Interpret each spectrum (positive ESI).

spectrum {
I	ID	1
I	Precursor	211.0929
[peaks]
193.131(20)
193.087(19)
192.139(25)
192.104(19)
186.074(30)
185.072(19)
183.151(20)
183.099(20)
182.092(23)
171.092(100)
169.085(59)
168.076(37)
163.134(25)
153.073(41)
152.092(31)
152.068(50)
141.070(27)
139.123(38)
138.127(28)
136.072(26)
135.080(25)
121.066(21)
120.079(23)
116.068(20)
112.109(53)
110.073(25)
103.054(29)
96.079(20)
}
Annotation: No confident formula. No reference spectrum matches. Observed at 208 s.

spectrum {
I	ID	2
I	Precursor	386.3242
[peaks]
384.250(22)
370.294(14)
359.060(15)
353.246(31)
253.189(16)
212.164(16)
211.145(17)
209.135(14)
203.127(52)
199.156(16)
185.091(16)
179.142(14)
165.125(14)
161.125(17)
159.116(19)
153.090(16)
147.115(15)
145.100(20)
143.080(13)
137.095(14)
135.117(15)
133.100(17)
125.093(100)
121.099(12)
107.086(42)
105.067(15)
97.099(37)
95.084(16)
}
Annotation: Ranked ion formulas (unconfirmed): C22H44NO4+ (score 0.72, explains 69%). Under C22H44NO4+: fragment formulas: 370.294 C21H40NO4+, 212.164 C12H22NO2+, 211.145 C16H19+, 203.127 C10H19O4+, 179.142 C12H19O+, 165.125 C11H17O+, 159.116 C12H15+, 153.090 C9H13O2+, 147.115 C11H15+, 145.100 C11H13+, 137.095 C9H13O+, 135.117 C10H15+, 133.100 C10H13+, 125.093 C8H13O+, 121.099 C9H13+, 107.086 C8H11+, 97.099 C7H13+, 95.084 C7H11+. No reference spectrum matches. Observed at 272 s.

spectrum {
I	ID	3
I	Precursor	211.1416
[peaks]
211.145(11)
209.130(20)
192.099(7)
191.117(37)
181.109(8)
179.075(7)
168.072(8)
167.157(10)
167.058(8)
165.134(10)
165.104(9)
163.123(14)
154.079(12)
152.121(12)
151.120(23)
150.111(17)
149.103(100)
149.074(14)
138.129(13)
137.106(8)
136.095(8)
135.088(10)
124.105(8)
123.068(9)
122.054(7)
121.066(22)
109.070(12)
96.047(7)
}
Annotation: Best ion formula, uncertain: C11H19N2O2+. This scan alone may not settle the call. Some main peaks are unassigned, so the spectrum may be mixed. Observed at 68 s.

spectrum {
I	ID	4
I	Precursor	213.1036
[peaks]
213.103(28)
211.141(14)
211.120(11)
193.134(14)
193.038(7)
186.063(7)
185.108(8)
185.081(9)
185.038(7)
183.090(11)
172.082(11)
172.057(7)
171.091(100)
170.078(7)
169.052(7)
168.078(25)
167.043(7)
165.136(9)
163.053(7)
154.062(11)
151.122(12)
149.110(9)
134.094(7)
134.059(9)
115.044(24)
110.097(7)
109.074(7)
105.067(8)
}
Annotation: Losses from the precursor: C2H2O to 171.091. By mass alone: 151.122 C9H15N2+. Ranked ion formulas (unconfirmed): C13H13N2O+ (score 0.41, explains 45%). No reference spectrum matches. Observed at 183 s.

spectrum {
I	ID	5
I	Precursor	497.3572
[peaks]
464.280(100)
427.301(24)
426.300(78) (C27H40NO3+ loss of H9NO3)
381.312(14) (C22H41N2O3+)
339.266(60) (C24H35O+)
338.256(18)
337.251(69) (C24H33O+)
321.254(30)
319.239(26) (C24H31+)
243.172(14) (C17H23O+)
229.157(27) (C16H21O+)
227.179(23) (C17H23+)
227.144(18)
225.164(16) (C17H21+)
215.178(33) (C16H23+)
213.164(22) (C16H21+)
211.145(25) (C16H19+)
209.129(18) (C16H17+)
208.063(36)
201.162(26) (C15H21+)
199.147(16) (C15H19+)
175.147(18) (C13H19+)
161.132(24) (C12H17+)
159.114(16) (C12H15+)
149.131(15) (C11H17+)
135.118(15)
126.020(41)
121.099(15) (C9H13+)
}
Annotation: Best ion formula, uncertain: C27H49N2O6+. Another ion of the same compound would help confirm this. Observed at 292 s.

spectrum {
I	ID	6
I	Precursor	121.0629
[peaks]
121.064(6) (precursor)
119.047(3)
118.067(5)
111.050(3)
105.071(3)
104.058(17)
103.052(100) (C8H7+ loss of H2O)
102.042(19)
96.082(3)
95.061(3)
95.046(6)
}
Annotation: Composition C8H9O+; not identified further. This scan alone may not settle the call. Observed at 24 s.

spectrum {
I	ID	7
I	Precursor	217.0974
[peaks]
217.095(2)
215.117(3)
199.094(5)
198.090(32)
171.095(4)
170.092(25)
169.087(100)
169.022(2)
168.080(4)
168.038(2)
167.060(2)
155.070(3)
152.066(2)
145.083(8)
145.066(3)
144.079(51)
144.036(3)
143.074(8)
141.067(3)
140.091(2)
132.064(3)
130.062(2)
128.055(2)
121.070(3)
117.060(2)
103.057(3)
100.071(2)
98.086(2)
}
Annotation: Ion C12H13N2O2+, likely [M+H]+ of C12H12N2O2; structure open. Observed at 137 s.

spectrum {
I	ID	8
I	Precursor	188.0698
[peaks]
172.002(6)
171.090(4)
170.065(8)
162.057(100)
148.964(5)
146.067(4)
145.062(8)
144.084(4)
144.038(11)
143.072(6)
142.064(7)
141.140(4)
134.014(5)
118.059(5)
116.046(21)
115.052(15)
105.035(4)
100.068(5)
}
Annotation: Best ion formula, uncertain: C11H10NO2+. Another ion of the same compound would help confirm this. Some main peaks are unassigned, so the spectrum may be mixed. Observed at 98 s.

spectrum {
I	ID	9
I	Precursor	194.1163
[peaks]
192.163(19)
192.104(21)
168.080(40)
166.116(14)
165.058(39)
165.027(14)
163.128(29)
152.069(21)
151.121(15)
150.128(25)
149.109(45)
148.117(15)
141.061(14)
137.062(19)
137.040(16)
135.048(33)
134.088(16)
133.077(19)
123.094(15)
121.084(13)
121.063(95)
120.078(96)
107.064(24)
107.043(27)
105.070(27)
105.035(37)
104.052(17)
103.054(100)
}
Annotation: Composition C11H16NO2+; not identified further. Some main peaks are unassigned, so the spectrum may be mixed. Observed at 165 s.

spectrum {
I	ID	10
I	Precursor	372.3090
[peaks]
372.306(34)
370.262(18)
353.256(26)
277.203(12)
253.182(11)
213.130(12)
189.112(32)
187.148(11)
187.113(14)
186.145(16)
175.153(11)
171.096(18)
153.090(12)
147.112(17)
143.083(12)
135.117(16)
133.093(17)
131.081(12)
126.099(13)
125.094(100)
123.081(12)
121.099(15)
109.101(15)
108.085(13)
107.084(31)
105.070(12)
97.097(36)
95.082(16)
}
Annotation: Best ion formula, uncertain: C21H42NO4+. Observed at 257 s.

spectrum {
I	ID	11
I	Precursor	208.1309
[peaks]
206.121(6)
193.128(6)
192.095(4)
191.129(4)
191.052(4)
190.126(12)
179.117(11)
177.102(7)
170.077(4)
168.076(4)
164.065(4)
163.125(10)
162.127(12) (C11H16N+ loss of CH2O2)
162.104(4)
162.060(6)
151.117(4)
151.085(6)
149.072(5)
148.113(6)
136.102(4)
135.089(7)
122.056(4)
121.082(10)
120.079(100) (C8H10N+ loss of C4H8O2)
109.059(4)
107.044(4)
105.070(5) (C8H9+)
103.051(16)
}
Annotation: Best ion formula, uncertain: C12H18NO2+. Observed at 152 s.

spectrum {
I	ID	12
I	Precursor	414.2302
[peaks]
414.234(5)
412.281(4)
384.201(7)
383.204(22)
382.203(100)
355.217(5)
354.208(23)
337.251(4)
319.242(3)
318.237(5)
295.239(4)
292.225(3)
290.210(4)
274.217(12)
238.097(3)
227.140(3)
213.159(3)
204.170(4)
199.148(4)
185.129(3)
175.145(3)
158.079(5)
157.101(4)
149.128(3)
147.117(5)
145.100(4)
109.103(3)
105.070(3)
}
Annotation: Losses from the precursor: CH4O to 382.203, C2H4O2 to 354.208. No confident formula. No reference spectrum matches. Observed at 252 s.

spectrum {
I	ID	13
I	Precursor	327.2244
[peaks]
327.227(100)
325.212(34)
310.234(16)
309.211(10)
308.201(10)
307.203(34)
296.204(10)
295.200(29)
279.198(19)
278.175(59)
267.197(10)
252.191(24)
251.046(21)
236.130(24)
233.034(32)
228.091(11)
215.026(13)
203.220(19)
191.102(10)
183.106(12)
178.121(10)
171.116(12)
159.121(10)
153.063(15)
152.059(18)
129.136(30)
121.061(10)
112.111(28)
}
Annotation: Losses from the precursor: H2O to 309.211, CH4O to 295.200, C2H5NO2 to 252.191. By mass alone: 129.136 C7H17N2+, 112.111 C7H14N+. No confident formula. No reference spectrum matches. Observed at 229 s.

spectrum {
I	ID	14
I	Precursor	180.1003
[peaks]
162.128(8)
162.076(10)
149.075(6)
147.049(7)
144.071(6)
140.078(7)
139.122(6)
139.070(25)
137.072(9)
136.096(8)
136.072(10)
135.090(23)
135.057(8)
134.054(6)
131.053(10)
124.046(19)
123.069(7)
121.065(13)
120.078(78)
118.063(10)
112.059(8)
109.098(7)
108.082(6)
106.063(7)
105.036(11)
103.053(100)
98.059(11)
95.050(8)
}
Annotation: Ion C10H14NO2+, likely [M+H]+ of C10H13NO2; structure open. Some main peaks are unassigned, so the spectrum may be mixed. Observed at 151 s.

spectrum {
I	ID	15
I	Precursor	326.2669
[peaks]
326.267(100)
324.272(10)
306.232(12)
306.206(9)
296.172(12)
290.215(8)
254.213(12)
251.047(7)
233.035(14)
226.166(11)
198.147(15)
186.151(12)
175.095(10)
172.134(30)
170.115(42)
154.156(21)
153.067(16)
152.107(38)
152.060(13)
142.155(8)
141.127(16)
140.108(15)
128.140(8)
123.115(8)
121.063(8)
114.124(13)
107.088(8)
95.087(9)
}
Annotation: By mass alone: 154.156 C10H20N+. No confident formula. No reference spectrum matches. Observed at 273 s.

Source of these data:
Source given for the study: animalia
Instrument: maXis
Preparation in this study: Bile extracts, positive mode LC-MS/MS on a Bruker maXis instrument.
Material: bile
Method: positive mode LC-MS/MS, maXis
Study: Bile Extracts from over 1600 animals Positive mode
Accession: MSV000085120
